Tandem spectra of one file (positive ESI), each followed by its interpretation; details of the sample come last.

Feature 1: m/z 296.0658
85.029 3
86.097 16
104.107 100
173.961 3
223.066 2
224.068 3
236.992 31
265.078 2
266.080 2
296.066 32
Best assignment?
[M+K]+ of C8H20NO6P, probably Glycero-3-phosphocholine, C[N+](C)(C)CCOP(=O)([O-])OCC(O)CO. Class: Glycerophospholipids. Estimated probability 0.85. Eluted at 0.3 min.
Possible structures for C8H20NO6P [M+K]+ (probability): Glycero-3-phosphocholine, C[N+](C)(C)CCOP(=O)([O-])OCC(O)CO: 0.85; something else: 0.15
Peak formulas, by exact mass: 86.097 = C5H12N+; 104.107 = C5H14NO+ choline; 236.992 = C5H11KO6P+ (piece *CCOP(=O)([O-])OCC(O)CO); 296.066 = C8H20KNO6P+ (precursor)

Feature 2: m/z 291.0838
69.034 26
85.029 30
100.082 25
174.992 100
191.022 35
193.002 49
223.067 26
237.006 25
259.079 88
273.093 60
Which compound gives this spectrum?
By mass alone: 85.029 C4H5O2+, 69.034 C4H5O+. Eluted at 0.4 min.

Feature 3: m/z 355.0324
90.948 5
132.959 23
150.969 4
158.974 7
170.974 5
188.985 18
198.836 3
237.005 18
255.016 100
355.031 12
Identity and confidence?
Likely inorganic or metal-containing ion. Estimated probability 0.65. Eluted at 0.4 min.

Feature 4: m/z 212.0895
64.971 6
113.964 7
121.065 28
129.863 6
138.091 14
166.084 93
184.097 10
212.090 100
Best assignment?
Ion C8H15NNaO4+, likely [M+Na]+ of C8H15NO4; structure open. Estimated probability 0.88. Eluted at 0.5 min.
Peak formulas, by exact mass: 121.065 = C8H9O+ loss of H6NNaO3; 138.091 = C8H12NO+ loss of H3NaO3; 166.084 = C7H13NNaO2+ loss of CH2O2; 212.090 = C8H15NNaO4+ (precursor)

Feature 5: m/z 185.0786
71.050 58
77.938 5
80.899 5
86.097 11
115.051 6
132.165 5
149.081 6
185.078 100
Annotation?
By mass alone: 149.081 C6H13O4+, 115.051 C4H7N2O2+. Eluted at 0.5 min.

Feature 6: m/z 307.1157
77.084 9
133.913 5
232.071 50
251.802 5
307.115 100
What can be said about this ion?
Tentative composition C14H20NaO6+. Estimated probability 0.69. Eluted at 2.5 min.
Peak formulas, by exact mass: 232.071 = C11H13NaO4+•; 307.115 = C14H20NaO6+ (precursor)

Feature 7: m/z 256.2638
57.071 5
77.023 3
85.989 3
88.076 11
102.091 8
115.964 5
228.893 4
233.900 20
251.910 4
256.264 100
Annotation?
Tentative composition C16H34NO+. Another ion of the same compound would help confirm this. Eluted at 6.3 min.

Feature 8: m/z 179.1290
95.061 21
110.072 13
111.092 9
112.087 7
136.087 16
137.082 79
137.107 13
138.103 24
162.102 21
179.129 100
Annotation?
Composition C9H15N4+; not identified further. This scan alone may not settle the call. Estimated probability 0.94. Eluted at 10.2 min.
Peak formulas, by exact mass: 95.061 = C5H7N2+ loss of C4H8N2; 110.072 = C5H8N3+ loss of C4H7N; 111.092 = C6H11N2+ loss of C3H4N2; 112.087 = C5H10N3+ loss of C4H5N; 136.087 = C7H10N3+ loss of C2H5N; 137.082 = C6H9N4+ loss of C3H6; 137.107 = C8H13N2+ loss of CH2N2; 138.103 = C7H12N3+ loss of C2H3N; 162.102 = C9H12N3+ loss of NH3; 179.129 = C9H15N4+ (precursor)

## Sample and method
Study organism: Homo sapiens
Acquired on: Q Exactive
Study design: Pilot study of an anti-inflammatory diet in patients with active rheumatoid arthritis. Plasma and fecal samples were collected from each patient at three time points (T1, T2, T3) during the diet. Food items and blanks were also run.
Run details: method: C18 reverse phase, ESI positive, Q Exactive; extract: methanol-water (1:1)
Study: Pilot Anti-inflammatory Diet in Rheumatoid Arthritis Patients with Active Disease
